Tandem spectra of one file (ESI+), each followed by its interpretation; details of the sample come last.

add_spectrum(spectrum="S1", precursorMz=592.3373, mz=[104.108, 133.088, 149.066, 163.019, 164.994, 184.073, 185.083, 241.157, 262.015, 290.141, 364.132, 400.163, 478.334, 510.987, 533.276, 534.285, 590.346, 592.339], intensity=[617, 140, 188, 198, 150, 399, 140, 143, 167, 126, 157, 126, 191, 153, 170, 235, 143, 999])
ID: A weak lead: LPC 22:5, C30H52NO7P, [M+Na]+. Retention 501 s.

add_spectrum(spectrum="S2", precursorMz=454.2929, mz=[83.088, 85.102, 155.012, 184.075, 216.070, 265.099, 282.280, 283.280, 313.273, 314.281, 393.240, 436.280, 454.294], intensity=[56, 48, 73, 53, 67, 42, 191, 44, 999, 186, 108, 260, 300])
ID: Ion formula C21H45NO7P+; adduct and structure open. A better scan would help confirm this. Retention 500 s.

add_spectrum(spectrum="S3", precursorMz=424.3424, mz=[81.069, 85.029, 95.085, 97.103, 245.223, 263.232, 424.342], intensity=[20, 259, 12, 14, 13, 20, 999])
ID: Small ions: 85.029 C4H5O2+. Retention 513 s.

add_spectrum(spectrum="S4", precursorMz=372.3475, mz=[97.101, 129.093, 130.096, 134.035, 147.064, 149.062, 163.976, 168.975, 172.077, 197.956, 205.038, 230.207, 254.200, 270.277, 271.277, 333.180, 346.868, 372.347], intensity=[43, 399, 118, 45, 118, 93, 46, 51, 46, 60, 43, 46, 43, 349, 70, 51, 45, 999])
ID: No confident match or formula. Retention 512 s.

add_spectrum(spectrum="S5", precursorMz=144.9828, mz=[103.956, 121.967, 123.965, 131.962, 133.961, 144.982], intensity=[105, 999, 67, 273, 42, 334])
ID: Tentative composition C5H2N2NaS+. This spectrum alone may not be enough to confirm it. Much of the strong signal is not assigned to this ion. Retention 497 s.

add_spectrum(spectrum="S6", precursorMz=239.1651, mz=[119.086, 123.081, 179.143, 180.147, 193.160, 221.153, 239.166], intensity=[64, 114, 999, 126, 50, 68, 676], ann=["C9H11+ (loss of C5H12O3)", "C8H11O+ (loss of C6H12O2)", "C12H19O+ (loss of C2H4O2)", "", "C13H21O+ (loss of CH2O2)", "", "precursor"])
ID: Ion formula C14H23O3+; adduct and structure open. A better scan would help confirm this. (p = 0.96). Retention 496 s.

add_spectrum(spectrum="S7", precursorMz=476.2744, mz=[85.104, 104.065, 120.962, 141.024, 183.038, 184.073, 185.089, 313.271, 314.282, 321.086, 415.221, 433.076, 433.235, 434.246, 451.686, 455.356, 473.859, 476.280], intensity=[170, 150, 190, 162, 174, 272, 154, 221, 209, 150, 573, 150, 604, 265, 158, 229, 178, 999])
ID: Tentative composition C21H44NNaO7P+. Retention 499 s.

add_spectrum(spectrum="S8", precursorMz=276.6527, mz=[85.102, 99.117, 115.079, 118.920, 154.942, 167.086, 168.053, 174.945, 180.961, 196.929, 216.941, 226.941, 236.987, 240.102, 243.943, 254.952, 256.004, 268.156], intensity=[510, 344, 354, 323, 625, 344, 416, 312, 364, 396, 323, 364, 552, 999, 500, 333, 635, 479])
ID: No confident match or formula. Retention 503 s.

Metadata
Species: Mus musculus
Instrument: maXis 4G
Preparation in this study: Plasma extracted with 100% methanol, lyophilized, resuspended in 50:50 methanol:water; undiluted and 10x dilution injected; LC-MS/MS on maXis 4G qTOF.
Sample: extract: methanol; setting: specific-pathogen-free; material: portal vein blood plasma; dose: undiluted
Data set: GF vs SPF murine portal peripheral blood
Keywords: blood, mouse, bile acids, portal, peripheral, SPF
